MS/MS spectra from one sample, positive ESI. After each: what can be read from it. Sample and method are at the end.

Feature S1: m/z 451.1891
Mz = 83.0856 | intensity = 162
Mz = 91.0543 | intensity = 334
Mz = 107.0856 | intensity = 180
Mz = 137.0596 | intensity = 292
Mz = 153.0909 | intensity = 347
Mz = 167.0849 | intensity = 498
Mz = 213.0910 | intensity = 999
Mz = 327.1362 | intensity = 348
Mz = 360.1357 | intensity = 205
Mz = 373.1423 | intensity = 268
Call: Mass differences fit C6H6 to 373.1423. Candidate ion formulas, none certain: C22H31N2O6S+, score 0.70. Top candidate: [M+H]+ of C22H30N2O6S. Assuming C22H31N2O6S+: main product ions: 373.1423 C16H25N2O6S+, 327.1362 C15H23N2O4S+, 153.0909 C9H13O2+, 137.0596 C8H9O2+, 107.0856 C8H11+, 91.0543 C7H7+, 83.0856 C6H11+. tR 5.3 min.

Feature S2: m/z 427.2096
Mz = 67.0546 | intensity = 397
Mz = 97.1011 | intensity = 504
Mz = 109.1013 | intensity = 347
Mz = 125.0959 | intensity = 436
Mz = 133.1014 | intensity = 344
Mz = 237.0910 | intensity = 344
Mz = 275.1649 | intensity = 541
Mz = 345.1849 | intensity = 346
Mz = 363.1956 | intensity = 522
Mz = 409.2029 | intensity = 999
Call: Small ions: 133.1014 C10H13+, 125.0959 C8H13O+, 109.1013 C8H13+, 97.1011 C7H13+, 67.0546 C5H7+. tR 5.4 min.

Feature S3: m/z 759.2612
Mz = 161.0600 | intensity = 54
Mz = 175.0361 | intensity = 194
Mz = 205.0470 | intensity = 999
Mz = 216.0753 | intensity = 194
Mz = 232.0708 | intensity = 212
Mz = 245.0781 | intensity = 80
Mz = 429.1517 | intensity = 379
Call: Candidate ion formulas, none certain: C39H44NaO14+, score 0.57. Top candidate: [M+Na]+ of C39H44O14. Assuming C39H44NaO14+: fragments: 429.1517 C21H26NaO8+, 245.0781 C12H14NaO4+, 205.0470 C9H10NaO4+, 175.0361 C8H8NaO3+, 161.0600 C10H9O2+. tR 5.3 min.

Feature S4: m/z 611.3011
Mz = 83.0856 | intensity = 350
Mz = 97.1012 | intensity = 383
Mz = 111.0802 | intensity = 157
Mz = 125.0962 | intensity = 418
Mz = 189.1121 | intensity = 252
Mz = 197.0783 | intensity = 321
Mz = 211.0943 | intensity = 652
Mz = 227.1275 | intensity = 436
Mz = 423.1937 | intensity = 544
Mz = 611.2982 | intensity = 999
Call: Small ions: 125.0962 C8H13O+, 111.0802 C7H11O+, 97.1012 C7H13+, 83.0856 C6H11+. tR 5.4 min.

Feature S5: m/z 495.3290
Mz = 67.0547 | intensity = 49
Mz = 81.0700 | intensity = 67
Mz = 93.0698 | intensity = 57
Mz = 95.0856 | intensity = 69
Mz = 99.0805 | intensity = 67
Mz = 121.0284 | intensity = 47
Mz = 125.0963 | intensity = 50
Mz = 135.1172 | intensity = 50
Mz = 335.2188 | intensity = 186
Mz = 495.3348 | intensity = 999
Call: Small ions: 135.1172 C10H15+, 125.0963 C8H13O+, 99.0805 C6H11O+, 95.0856 C7H11+, 93.0698 C7H9+, 81.0700 C6H9+, 67.0547 C5H7+. tR 5.3 min.

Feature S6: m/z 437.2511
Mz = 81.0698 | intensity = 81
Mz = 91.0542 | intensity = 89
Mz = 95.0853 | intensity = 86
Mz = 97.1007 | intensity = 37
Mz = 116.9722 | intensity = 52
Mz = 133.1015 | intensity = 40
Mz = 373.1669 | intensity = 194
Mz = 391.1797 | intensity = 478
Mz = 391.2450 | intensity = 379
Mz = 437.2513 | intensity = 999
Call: Small ions: 133.1015 C10H13+, 97.1007 C7H13+, 95.0853 C7H11+, 91.0542 C7H7+, 81.0698 C6H9+. Possible markers: 91.0542 (benzyl or tropylium). tR 5.2 min.

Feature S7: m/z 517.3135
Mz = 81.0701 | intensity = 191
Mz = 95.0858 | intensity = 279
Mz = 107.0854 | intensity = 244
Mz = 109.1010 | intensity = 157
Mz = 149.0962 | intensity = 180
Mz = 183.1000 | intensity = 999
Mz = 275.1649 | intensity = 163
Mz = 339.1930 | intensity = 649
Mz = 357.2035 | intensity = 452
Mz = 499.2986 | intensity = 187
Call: Small ions: 149.0962 C10H13O+, 109.1010 C8H13+, 107.0854 C8H11+, 95.0858 C7H11+, 81.0701 C6H9+. tR 5.2 min.

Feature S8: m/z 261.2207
Mz = 81.0700 | intensity = 214 | annotation = C6H9+
Mz = 131.0857 | intensity = 226 | annotation = C10H11+
Mz = 133.1011 | intensity = 212 | annotation = C10H13+
Mz = 147.1168 | intensity = 222 | annotation = C11H15+
Mz = 149.0961 | intensity = 222 | annotation = C10H13O+
Mz = 159.1170 | intensity = 222 | annotation = C12H15+
Mz = 173.1328 | intensity = 222 | annotation = C13H17+
Mz = 215.1431 | intensity = 269
Mz = 243.2105 | intensity = 368 | annotation = C18H27+
Mz = 261.2210 | intensity = 999 | annotation = C18H29O+ precursor
Call: A weak lead: FA 18:3, C18H30O2, [M+H-H2O]+. tR 5.4 min.

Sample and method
Instrument: Q Exactive
Preparation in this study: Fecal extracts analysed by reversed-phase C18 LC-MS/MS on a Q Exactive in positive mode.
Sample metadata: run type: medium control
Data set: ONR Primary - Rat - fecal
MassIVE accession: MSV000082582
